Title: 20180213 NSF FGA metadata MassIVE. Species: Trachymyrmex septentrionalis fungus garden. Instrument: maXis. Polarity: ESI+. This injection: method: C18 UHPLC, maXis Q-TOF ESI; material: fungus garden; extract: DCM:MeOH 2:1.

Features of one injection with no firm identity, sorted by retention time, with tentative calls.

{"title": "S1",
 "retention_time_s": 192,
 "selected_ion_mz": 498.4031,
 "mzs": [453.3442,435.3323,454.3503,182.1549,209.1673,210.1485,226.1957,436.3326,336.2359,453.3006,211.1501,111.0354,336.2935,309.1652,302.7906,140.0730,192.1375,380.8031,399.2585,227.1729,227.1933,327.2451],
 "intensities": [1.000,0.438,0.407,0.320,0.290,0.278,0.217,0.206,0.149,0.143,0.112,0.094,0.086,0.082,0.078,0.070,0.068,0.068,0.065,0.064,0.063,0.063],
 "label": ["C29H45N2O2+","C29H43N2O+","","C11H20NO+","","C12H20NO2+","","C28H42N3O+","","","","","","","","","C12H18NO+","","","","","C21H31N2O+"]}
ID: Ion formula probably C31H52N3O2+. Estimated probability 0.58.
Possible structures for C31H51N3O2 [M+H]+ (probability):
  29% CCC(C)C1=NC2CCC34CC35C(=O)CC3(C)C(C(C)N(C)C)C(O)CC3(C)C5CCC4C2(C)CN1
  12% CC(C)C1=NC2CCC34CC35C(=O)CC3(C)C(C(C)N(C)C)C(O)CC3(C)C5CCC4C2(C)CN1C
  12% CCC(C)C1=NC2CC=C3CC4C(=O)CC5(C)C(C(C)N(C)C)C(O)CC5(C)C4CCC3C2(C)CN1
  47% something else

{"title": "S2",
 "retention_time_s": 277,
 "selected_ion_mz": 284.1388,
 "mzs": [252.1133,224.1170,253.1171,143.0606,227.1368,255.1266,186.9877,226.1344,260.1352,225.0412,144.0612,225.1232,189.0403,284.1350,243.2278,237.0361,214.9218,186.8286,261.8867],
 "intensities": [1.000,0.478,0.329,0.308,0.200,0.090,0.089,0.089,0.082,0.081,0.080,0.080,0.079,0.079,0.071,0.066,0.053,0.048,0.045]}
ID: Losses from the precursor: CH4O to 252.1133, C2H4O2 to 224.1170. Formula: undetermined. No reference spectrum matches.

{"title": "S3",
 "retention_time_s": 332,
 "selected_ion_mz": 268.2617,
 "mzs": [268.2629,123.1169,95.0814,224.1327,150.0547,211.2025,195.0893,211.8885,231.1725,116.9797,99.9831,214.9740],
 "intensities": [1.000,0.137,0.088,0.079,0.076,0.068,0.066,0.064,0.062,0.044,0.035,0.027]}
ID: Ion formula probably C17H34NO+. Possibly formed in the source.

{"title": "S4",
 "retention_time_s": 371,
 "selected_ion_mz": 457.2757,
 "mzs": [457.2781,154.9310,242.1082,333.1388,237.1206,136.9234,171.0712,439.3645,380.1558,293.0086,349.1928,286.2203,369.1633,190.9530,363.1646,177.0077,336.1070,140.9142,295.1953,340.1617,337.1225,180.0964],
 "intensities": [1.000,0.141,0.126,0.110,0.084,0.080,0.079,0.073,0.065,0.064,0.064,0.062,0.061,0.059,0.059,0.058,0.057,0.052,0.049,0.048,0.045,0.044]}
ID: Ion formula probably C24H41O8+. This scan alone may not settle the call.

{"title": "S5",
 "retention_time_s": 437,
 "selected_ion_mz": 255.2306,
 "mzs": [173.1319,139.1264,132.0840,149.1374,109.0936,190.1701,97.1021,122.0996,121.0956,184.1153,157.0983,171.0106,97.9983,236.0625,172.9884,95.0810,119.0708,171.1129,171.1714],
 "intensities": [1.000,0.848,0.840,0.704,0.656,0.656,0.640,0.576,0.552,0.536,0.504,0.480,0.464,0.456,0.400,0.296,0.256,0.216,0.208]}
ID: Small ions: 97.1021 C7H13+. Formula: undetermined. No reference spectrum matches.

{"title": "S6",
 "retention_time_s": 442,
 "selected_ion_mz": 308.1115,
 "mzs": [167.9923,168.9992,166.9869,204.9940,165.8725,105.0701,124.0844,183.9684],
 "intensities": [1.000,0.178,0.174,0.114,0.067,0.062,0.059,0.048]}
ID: Likely metal adduct ion. Estimated probability 0.52.

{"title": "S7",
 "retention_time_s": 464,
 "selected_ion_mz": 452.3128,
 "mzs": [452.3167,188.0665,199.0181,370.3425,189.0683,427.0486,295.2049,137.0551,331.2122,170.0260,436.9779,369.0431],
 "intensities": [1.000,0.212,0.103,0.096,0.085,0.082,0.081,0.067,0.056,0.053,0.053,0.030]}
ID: The ion is C27H43NNaO3+. Another ion of the same compound would help confirm this.

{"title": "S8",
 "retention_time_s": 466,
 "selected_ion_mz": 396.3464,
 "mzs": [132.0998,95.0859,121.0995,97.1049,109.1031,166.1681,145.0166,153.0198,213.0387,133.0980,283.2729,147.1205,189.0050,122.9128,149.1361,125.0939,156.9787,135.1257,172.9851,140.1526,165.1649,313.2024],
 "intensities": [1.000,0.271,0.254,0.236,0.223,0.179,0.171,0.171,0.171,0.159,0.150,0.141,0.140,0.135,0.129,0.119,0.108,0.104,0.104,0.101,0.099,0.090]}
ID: Ion formula probably C24H46NO3+. Much of the strong signal is not assigned to this ion.

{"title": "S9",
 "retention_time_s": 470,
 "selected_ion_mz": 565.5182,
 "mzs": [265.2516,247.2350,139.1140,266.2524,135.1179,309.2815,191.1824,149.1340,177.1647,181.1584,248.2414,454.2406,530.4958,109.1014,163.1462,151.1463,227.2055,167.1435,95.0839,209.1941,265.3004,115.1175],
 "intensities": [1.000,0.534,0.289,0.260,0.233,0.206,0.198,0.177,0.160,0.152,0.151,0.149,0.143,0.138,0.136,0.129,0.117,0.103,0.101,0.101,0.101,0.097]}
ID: The ion is C36H69O4+. Much of the strong signal is not assigned to this ion.

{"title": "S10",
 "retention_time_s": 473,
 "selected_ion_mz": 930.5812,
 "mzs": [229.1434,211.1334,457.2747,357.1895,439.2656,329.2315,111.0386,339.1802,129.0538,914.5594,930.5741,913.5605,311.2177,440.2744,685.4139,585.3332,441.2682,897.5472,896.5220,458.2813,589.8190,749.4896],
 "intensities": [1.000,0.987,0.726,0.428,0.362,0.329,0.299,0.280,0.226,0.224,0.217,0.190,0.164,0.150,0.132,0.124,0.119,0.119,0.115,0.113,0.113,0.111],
 "label": ["C12H21O4+","C12H19O3+","","C18H29O7+","","C18H33O5+","","C18H27O6+","C6H9O3+","","C48H84NO16+ (precursor)","","","","C36H61O12+","","","","","C34H36N+","","C35H73O16+"]}
ID: Ion formula probably C48H84NO16+. Another ion of the same compound would help confirm this. Estimated probability 0.71.

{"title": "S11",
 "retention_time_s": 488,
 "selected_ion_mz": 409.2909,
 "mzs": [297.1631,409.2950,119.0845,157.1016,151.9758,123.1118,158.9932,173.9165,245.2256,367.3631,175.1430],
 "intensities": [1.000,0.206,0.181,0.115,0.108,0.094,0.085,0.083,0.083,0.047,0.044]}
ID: Small ions: 157.1016 C12H13+. Formula candidates: C31H37+ (score 0.12, explains 56%). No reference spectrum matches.

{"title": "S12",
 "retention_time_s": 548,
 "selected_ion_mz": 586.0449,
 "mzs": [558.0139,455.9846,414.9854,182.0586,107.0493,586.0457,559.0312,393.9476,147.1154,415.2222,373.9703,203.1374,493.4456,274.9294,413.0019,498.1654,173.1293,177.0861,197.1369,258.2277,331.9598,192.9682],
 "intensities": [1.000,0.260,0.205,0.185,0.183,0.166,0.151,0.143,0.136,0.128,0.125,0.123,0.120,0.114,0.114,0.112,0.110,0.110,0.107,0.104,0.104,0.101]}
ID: Losses from the precursor: HCN to 559.0312, C2H4 to 558.0139. Formula candidates: C15H23N3NaO16P2+ (score 0.08, explains 83%). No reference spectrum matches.

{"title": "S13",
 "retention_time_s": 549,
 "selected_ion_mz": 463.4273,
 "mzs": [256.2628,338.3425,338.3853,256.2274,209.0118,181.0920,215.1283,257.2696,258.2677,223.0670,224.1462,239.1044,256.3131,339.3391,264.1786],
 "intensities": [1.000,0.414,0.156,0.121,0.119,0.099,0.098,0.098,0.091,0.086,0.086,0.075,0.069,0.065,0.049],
 "label": ["C16H34NO+","C22H44NO+","","C15H30NO2+","","","","","","","","","","C21H43N2O+",""]}
ID: Ion formula probably C29H55N2O2+. Estimated probability 0.85.
Possible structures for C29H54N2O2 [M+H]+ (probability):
  31% N-cyclohexyl-N-(cyclohexylcarbamoyl)hexadecanamide, CCCCCCCCCCCCCCCC(=O)N(C(=O)NC1CCCCC1)C1CCCCC1
  69% something else

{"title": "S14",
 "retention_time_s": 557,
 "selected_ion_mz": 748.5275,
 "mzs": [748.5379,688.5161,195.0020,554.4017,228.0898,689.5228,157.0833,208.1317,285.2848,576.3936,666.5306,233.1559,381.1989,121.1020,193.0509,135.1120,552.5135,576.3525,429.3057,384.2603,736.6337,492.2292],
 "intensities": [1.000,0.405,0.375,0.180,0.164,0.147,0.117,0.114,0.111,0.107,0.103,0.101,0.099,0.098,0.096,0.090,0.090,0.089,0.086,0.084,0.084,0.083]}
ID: Small ions: 135.1120 C5H15N2O2+, 121.1020 C9H13+. Formula: undetermined. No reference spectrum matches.

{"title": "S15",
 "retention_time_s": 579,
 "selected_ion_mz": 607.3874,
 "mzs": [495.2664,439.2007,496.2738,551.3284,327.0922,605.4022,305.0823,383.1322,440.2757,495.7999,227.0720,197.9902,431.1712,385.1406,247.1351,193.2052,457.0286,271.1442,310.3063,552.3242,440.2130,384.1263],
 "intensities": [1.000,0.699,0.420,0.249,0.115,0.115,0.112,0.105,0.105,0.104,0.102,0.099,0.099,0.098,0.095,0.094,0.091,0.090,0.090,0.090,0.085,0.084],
 "label": ["C30H40O4P+","C26H32O4P+","","C34H48O4P+","","","","","","","","","","","","","","C14H24O3P+","","","",""]}
ID: Likely formula C38H55O4P ([M+H]+, ion C38H56O4P+). Class: Organic phosphoric acids and derivatives. Estimated probability 0.79.
Possible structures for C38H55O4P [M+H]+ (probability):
  20% CC(C)(C)c1ccc(OP(=O)(Oc2ccc(C(C)(C)C)cc2C(C)(C)C)Oc2ccc(C(C)(C)C)cc2C(C)(C)C)cc1 (in silico)
  80% something else

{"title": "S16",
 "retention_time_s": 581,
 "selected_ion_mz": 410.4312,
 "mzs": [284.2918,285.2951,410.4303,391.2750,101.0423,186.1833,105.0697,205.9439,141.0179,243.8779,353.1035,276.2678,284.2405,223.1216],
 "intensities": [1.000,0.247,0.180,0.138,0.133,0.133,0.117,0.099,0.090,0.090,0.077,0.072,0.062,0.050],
 "label": ["C18H38NO+","","C27H56NO+ (precursor)","","","C11H24NO+","","","","","","","",""]}
ID: The ion is C27H56NO+. This scan alone may not settle the call. Estimated probability 0.96.
Possible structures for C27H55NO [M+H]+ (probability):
  7% N-(7-methyloctyl)octadecanamide, CCCCCCCCCCCCCCCCCC(=O)NCCCCCCC(C)C
  5% N-nonyloctadecanamide, CCCCCCCCCCCCCCCCCC(=O)NCCCCCCCCC
  88% something else

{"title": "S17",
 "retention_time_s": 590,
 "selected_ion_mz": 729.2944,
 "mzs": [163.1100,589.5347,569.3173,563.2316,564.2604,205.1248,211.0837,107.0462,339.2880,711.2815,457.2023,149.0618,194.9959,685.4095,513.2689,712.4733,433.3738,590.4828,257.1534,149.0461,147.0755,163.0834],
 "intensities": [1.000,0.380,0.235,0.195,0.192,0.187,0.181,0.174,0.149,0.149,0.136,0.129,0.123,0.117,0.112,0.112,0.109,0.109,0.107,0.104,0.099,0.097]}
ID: Losses from the precursor: H2O to 711.2815. Small ions: 147.0755 C5H11N2O3+. Formula: undetermined. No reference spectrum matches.

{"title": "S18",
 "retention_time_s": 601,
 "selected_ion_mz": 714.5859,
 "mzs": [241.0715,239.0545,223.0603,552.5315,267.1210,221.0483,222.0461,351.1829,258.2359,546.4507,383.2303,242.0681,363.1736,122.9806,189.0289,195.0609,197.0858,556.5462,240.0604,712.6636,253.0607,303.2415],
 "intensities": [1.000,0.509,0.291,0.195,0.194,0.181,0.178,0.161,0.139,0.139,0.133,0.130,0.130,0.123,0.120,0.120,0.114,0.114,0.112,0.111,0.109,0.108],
 "label": ["C11H13O6+","C11H11O6+","C11H11O5+","C35H70NO3+","C14H19O5+","","","","","","","","","","","","","C38H70NO+","","","",""]}
ID: Ion formula probably C41H80NO8+. Estimated probability 0.58.

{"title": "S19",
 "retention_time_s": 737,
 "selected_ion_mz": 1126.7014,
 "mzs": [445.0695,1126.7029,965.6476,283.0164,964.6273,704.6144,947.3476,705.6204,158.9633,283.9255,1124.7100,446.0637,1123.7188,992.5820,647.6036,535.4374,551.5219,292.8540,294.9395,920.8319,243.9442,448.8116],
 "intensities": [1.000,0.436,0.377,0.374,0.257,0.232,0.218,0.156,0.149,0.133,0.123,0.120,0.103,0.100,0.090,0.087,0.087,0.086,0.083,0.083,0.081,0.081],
 "label": ["","C54H106NNaO19P+ (precursor)","","","","","","C41H85O8+","","","","","","","","","","","","","CH4NNaO10P+",""]}
ID: Likely formula C54H106NO19P ([M+Na]+, ion C54H106NNaO19P+). Another ion of the same compound would help confirm this. Estimated probability 0.70.

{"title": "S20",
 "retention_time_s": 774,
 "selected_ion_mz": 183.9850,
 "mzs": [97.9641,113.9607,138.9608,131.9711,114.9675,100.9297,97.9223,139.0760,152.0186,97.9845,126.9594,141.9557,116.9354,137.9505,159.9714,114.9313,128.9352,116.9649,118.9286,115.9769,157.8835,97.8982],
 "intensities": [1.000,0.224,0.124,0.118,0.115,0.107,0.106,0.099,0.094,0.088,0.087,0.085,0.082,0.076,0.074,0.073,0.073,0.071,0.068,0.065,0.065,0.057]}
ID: Likely inorganic or metal-containing ion. This scan alone may not settle the call. Estimated probability 0.76.
